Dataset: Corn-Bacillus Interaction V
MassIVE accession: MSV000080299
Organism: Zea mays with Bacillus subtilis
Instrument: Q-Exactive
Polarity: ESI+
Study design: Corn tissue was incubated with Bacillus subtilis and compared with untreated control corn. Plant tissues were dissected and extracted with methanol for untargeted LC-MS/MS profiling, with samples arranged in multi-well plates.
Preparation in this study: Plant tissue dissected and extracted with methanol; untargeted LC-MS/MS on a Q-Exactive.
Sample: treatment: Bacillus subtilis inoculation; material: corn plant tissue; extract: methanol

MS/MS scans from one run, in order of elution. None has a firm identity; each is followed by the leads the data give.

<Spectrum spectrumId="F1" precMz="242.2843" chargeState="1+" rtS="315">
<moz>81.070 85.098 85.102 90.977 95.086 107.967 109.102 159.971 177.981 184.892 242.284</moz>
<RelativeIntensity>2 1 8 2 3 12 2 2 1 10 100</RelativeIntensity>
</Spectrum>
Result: The ion is C16H36N+. A better scan would help confirm this.

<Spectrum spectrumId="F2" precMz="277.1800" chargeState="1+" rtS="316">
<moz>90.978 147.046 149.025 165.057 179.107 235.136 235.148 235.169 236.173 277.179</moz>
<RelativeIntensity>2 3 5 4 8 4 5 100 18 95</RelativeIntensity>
<annotation>"" "" "" "" "C11H15O2+ (loss of C6H10O)" "" "" "C15H23O2+ (loss of C2H2O)" "" "C17H25O3+ (precursor)"</annotation>
</Spectrum>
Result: The ion is C17H25O3+. A better scan would help confirm this.
Ranked candidates for C17H24O3 [M+H]+: (3,6-ditert-butyl-2-formylphenyl) acetate, CC(=O)Oc1c(C(C)(C)C)ccc(C(C)(C)C)c1C=O (0.08); (2,6-ditert-butyl-4-formylphenyl) acetate, CC(=O)Oc1c(C(C)(C)C)cc(C=O)cc1C(C)(C)C (0.03); CC(=O)OC=C1C=C(C(C)(C)C)C(=O)C(C(C)(C)C)=C1 (0.03); other (0.86)

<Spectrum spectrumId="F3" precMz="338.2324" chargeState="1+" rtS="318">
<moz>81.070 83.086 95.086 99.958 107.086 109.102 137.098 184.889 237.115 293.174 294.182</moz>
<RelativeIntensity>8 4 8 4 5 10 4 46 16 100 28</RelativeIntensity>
<annotation>"C6H9+" "C6H11+" "C7H11+" "" "C8H11+" "" "" "" "" "C17H25O4+ (loss of C2H7N)" "C17H26O4+•"</annotation>
</Spectrum>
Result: Ion formula probably C19H32NO4+. This ion alone may not settle the call.
